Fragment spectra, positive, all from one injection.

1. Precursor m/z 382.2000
365.1811 6
283.1296 17
201.1232 34 C9H17N2O3+
183.1135 6 C9H15N2O2+
182.0817 23 C9H12NO3+
173.1286 60 C8H17N2O2+
165.0554 7 C9H9O3+
156.0771 32 C6H10N3O2+
136.0760 26 C8H10NO+
129.1028 25
128.1071 32 C7H14NO+
121.0844 6
120.0812 27 C8H10N+
110.0715 34 C5H8N3+
104.0533 6 C4H10NS+
86.0968 41 C5H12N+
84.0812 9 C5H10N+
84.0450 8 C4H6NO+
74.0604 48 C3H8NO+
72.0812 100 C4H10N+
70.0654 33 C4H8N+
56.0502 7 C3H6N+
Best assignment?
Best ion formula, uncertain: C15H32N3O6S+. This ion alone may not settle the call. Confidence 0.54. Observed at 68 s.

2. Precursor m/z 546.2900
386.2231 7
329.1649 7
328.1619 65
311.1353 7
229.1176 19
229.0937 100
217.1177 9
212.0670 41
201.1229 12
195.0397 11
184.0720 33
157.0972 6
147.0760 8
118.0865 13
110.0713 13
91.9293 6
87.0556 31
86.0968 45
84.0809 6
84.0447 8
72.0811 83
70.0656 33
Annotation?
Low-mass fragments fit 147.0760 C5H11N2O3+, 118.0865 C5H12NO2+, 110.0713 C5H8N3+, 87.0556 C3H7N2O+, 86.0968 C5H12N+, 84.0809 C5H10N+, 84.0447 C4H6NO+, 72.0811 C4H10N+, 70.0656 C4H8N+. Often a marker: 70.0656 (proline immonium); isomers are possible. Formula: undetermined. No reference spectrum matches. Observed at 72 s.

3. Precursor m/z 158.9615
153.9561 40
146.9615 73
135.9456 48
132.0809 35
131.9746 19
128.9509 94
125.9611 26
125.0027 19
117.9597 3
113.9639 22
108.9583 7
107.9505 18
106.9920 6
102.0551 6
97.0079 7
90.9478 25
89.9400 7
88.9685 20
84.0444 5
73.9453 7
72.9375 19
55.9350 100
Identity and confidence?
Reads as inorganic or metal-containing ion. Confidence 0.80. Observed at 70 s.

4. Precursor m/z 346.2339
229.1189 34 C10H17N2O4+
227.1756 9 C12H23N2O2+
201.1236 28 C9H17N2O3+
199.1806 31 C11H23N2O+
197.1289 4 C10H17N2O2+
183.1132 13 C9H15N2O2+
169.1339 9 C9H17N2O+
147.1126 7 C6H15N2O2+
143.1182 4
136.0759 4
130.0863 6 C6H12NO2+
129.1024 10
120.0808 8 C8H10N+
118.0862 6 C5H12NO2+
110.0715 6 C5H8N3+
102.0549 11 C4H8NO2+
86.0966 100 C5H12N+
84.0810 9 C5H10N+
84.0445 9 C4H6NO+
74.0603 4 C3H8NO+
72.0811 73 C4H10N+
70.0655 21 C4H8N+
Identity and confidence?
[M+H]+ of C16H31N3O5; a weak lead is Leu-Thr-Ile, CCC(C)C(NC(=O)C(NC(=O)C(N)CC(C)C)C(C)O)C(=O)O or something close to it. Class: Polypeptides. Confidence 0.51. Observed at 68 s.

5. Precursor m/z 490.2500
243.1341 20 C11H19N2O4+
242.1516 24
231.0980 9 C9H15N2O5+
230.1149 10
230.0778 8 C8H12N3O5+
203.1024 9 C8H15N2O4+
197.1284 20 C10H17N2O2+
195.0770 11 C9H11N2O3+
193.0862 12 C11H13O3+
187.1080 9 C8H15N2O3+
161.0594 10 C10H9O2+
132.1024 7 C6H14NO2+
129.1023 32
119.0817 29 C4H11N2O2+
110.0715 10 C5H8N3+
102.0550 7 C4H8NO2+
101.0710 31 C4H9N2O+
86.0966 100 C5H12N+
84.0447 29 C4H6NO+
74.0603 35 C3H8NO+
72.0810 47 C4H10N+
70.0655 37 C4H8N+
Which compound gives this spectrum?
Best ion formula, uncertain: C20H36N5O9+. Confidence 0.53. Observed at 66 s.

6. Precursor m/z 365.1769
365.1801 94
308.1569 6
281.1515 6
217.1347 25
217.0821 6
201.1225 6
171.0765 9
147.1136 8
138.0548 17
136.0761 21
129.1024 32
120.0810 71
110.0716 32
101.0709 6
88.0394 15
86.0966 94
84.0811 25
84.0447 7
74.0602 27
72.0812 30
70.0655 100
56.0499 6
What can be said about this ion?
Low-mass fragments fit 136.0761 C8H10NO+, 120.0810 C8H10N+, 110.0716 C5H8N3+, 101.0709 C4H9N2O+, 88.0394 C3H6NO2+, 86.0966 C5H12N+, 84.0811 C5H10N+, 84.0447 C4H6NO+, 74.0602 C3H8NO+, 72.0812 C4H10N+, 70.0655 C4H8N+, 56.0499 C3H6N+. Often a marker: 136.0761 (tyrosine immonium), 120.0810 (phenylalanine immonium), 110.0716 (histidine immonium); isomers are possible. Formula: undetermined. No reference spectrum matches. Observed at 67 s.

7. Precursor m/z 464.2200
359.1743 3
237.0903 16 C8H17N2O4S+
228.1345 29 C10H18N3O3+
217.1379 3
203.1031 6 C8H15N2O4+
200.1396 100 C9H18N3O2+
183.1133 19 C9H15N2O2+
173.1293 4
169.1341 4 C9H17N2O+
155.1185 17 C8H15N2O+
141.1021 13 C7H13N2O+
110.0715 7 C5H8N3+
104.0530 47 C4H10NS+
88.0396 3
87.0554 3
86.0967 60 C5H12N+
84.0809 4
84.0445 3
74.0604 3
72.0811 3
70.0654 8 C4H8N+
56.0500 7 C3H6N+
Best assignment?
Best ion formula, uncertain: C18H34N5O7S+. This scan alone may not settle the call. Confidence 0.75. Observed at 73 s.

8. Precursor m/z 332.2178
233.1132 3
227.1756 7 C12H23N2O2+
219.1341 3
215.1028 10 C9H15N2O4+
201.1242 5 C9H17N2O3+
201.0868 5 C8H13N2O4+
199.1808 31 C11H23N2O+
187.1080 8 C8H15N2O3+
173.0926 14 C7H13N2O3+
157.1345 4 C8H17N2O+
147.1130 9 C6H15N2O2+
132.1022 3
130.0864 12 C6H12NO2+
129.1022 8
128.0705 3
120.0807 10 C8H10N+
110.0714 3
102.0551 3
86.0966 100 C5H12N+
84.0810 15 C5H10N+
72.0811 30 C4H10N+
70.0655 16 C4H8N+
Annotation?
[M+H]+ of C15H29N3O5; a weak lead is Leu-Ile-Ser, CCC(C)C(NC(=O)C(N)CC(C)C)C(=O)NC(CO)C(=O)O or something close to it. Confidence 0.51. Observed at 68 s.
Structure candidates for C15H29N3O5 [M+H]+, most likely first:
  15% Leu-Leu-Ser, CC(C)CC(N)C(=O)NC(CC(C)C)C(=O)NC(CO)C(=O)O
  7% Ile-Leu-Ser, CCC(C)C(N)C(=O)NC(CC(C)C)C(=O)NC(CO)C(=O)O
  6% Leu-Ile-Ser, CCC(C)C(NC(=O)C(N)CC(C)C)C(=O)NC(CO)C(=O)O
  72% not listed

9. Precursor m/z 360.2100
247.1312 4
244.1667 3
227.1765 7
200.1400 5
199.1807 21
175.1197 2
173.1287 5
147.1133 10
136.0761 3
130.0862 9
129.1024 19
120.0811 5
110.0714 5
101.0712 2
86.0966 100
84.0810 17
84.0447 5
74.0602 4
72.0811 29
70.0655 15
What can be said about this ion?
Low-mass fragments fit 147.1133 C6H15N2O2+, 86.0966 C5H12N+, 84.0810 C5H10N+, 72.0811 C4H10N+, 70.0655 C4H8N+. Often a marker: 86.0966 (leucine or isoleucine immonium), 84.0810 (lysine or pipecolate immonium), 70.0655 (proline immonium); isomers are possible. Formula candidates: C20H30N3OS+ 0.10. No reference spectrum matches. Observed at 74 s.

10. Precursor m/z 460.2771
460.2761 36 C20H38N5O7+ (precursor)
442.2668 9 C20H36N5O6+ (H2O lost)
260.1972 13 C12H26N3O3+
246.1445 11 C10H20N3O4+
215.1394 13 C10H19N2O3+
214.1191 15 C9H16N3O3+
201.1237 9 C9H17N2O3+
201.0876 27 C8H13N2O4+
187.1445 19 C9H19N2O2+
173.0922 19 C7H13N2O3+
169.0972 12 C8H13N2O2+
155.0815 12 C7H11N2O2+
147.1129 40 C6H15N2O2+
147.0771 15 C5H11N2O3+
130.0864 27 C6H12NO2+
129.1024 34
102.0551 10 C4H8NO2+
86.0966 100 C5H12N+
84.0810 20 C5H10N+
84.0446 10 C4H6NO+
72.0811 92 C4H10N+
70.0655 21 C4H8N+
Identity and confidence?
C20H38N5O7+; most likely C20H37N5O7 as [M+H]+. No structure assigned. This scan alone may not settle the call. Confidence 0.90. Observed at 75 s.

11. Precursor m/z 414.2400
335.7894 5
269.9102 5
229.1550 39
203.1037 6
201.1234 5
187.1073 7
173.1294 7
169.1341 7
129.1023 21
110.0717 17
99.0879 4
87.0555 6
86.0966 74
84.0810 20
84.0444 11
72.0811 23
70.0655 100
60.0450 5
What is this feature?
Low-mass fragments fit 169.1341 C9H17N2O+, 110.0717 C5H8N3+, 87.0555 C3H7N2O+, 86.0966 C5H12N+, 84.0810 C5H10N+, 84.0444 C4H6NO+, 72.0811 C4H10N+, 70.0655 C4H8N+. Often a marker: 110.0717 (histidine immonium), 86.0966 (leucine or isoleucine immonium), 84.0810 (lysine or pipecolate immonium); isomers are possible. Formula candidates: C23H32N3O4+ 0.16. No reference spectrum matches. Observed at 77 s.

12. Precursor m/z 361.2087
361.2040 10
246.1816 5 C11H24N3O3+
231.0974 9 C9H15N2O5+
226.1188 11 C10H16N3O3+
209.0927 7
203.1029 12 C8H15N2O4+
200.1850 5
199.1809 22 C11H23N2O+
187.1082 9 C8H15N2O3+
175.1196 5 C6H15N4O2+
147.1134 15 C6H15N2O2+
140.0708 6 C7H10NO2+
130.0866 10 C6H12NO2+
129.1024 44
120.0811 5 C8H10N+
87.1000 9
86.0966 100 C5H12N+
84.0810 19 C5H10N+
84.0447 7 C4H6NO+
74.0604 8 C3H8NO+
72.0811 14 C4H10N+
70.0654 14 C4H8N+
What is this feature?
Best ion formula, uncertain: C15H29N4O6+. Confidence 0.56. Observed at 69 s.

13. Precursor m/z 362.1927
244.1304 10 C10H18N3O4+
243.1342 16 C11H19N2O4+
231.0979 63 C9H15N2O5+
226.1186 15 C10H16N3O3+
203.1028 100 C8H15N2O4+
197.1288 13 C10H17N2O2+
185.0923 19 C8H13N2O3+
168.0663 25 C8H10NO3+
140.0709 39 C7H10NO2+
132.1021 14 C6H14NO2+
130.0868 10 C6H12NO2+
129.1025 60
110.0714 12 C5H8N3+
102.0549 16 C4H8NO2+
101.0713 19 C4H9N2O+
86.0966 58 C5H12N+
84.0810 28 C5H10N+
84.0445 20 C4H6NO+
74.0604 36 C3H8NO+
72.0811 16 C4H10N+
70.0656 25 C4H8N+
56.0500 11 C3H6N+
Best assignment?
[M+H]+ of C15H27N3O7; a weak lead is Thr-Glu-Ile, CCC(C)C(NC(=O)C(CCC(=O)O)NC(=O)C(N)C(C)O)C(=O)O or something close to it. Class: Polypeptides. Confidence 0.51. Observed at 66 s.
Structure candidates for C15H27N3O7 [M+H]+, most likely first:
  25% Thr-Glu-Leu, CC(C)CC(NC(=O)C(CCC(=O)O)NC(=O)C(N)C(C)O)C(=O)O
  9% Thr-Glu-Ile, CCC(C)C(NC(=O)C(CCC(=O)O)NC(=O)C(N)C(C)O)C(=O)O
  66% not listed

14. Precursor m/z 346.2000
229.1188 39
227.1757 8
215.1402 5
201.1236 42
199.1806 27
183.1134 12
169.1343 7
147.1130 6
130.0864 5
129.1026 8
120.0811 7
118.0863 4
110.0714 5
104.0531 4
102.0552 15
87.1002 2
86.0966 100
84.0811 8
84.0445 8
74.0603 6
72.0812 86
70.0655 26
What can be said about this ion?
Low-mass fragments fit 169.1343 C9H17N2O+, 147.1130 C6H15N2O2+, 130.0864 C6H12NO2+, 120.0811 C8H10N+, 110.0714 C5H8N3+, 102.0552 C4H8NO2+, 86.0966 C5H12N+, 84.0811 C5H10N+, 84.0445 C4H6NO+, 74.0603 C3H8NO+, 72.0812 C4H10N+, 70.0655 C4H8N+. Often a marker: 86.0966 (leucine or isoleucine immonium), 70.0655 (proline immonium); isomers are possible. Formula: undetermined. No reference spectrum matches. Observed at 71 s.

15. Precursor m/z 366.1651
277.1186 13 C14H17N2O4+ (C3H7NO2 lost)
249.1238 37 C13H17N2O3+
201.0873 17 C8H13N2O4+
186.0920 8 C12H12NO+
175.1192 3
173.1291 3
156.0769 6 C6H10N3O2+
147.1135 3
138.0555 11 C7H8NO2+
136.0759 10 C8H10NO+
129.1023 9
121.0846 3
120.0810 100 C8H10N+
116.0706 2
110.0714 12 C5H8N3+
102.0551 13 C4H8NO2+
90.0552 7 C3H8NO2+
86.0967 41 C5H12N+
84.0809 15 C5H10N+
84.0447 14 C4H6NO+
72.0811 12 C4H10N+
70.0655 14 C4H8N+
Which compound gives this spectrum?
C17H24N3O6+; most likely C17H23N3O6 as [M+H]+. No structure assigned. Confidence 0.88. Observed at 72 s.

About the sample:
Species: Mus musculus
Acquired on: Q Exactive
Material: ileum
Extract: methanol-water (1:1)
Method: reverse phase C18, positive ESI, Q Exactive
Title: ABX 3D Mouse Plates 1-16
